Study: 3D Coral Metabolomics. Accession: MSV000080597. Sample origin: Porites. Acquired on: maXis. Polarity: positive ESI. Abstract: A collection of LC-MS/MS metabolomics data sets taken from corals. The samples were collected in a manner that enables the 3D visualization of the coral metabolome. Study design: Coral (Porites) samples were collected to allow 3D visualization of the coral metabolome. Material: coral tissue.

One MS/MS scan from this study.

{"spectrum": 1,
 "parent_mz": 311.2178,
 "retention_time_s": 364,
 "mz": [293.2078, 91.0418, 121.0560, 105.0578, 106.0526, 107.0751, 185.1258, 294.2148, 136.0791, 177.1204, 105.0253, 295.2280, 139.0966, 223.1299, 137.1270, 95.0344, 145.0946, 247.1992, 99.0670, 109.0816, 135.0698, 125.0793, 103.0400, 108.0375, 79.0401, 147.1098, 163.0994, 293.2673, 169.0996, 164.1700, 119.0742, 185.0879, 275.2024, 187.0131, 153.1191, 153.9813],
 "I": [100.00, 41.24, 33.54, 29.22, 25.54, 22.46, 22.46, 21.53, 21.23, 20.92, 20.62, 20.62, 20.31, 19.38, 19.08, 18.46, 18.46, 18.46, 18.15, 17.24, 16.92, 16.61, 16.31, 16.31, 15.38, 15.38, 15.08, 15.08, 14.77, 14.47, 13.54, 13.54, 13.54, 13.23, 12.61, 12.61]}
Neutral losses: H2O to 293.2078. Fragments with one fitting formula: 95.0344 C3H3N4+. No formula scored well. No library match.
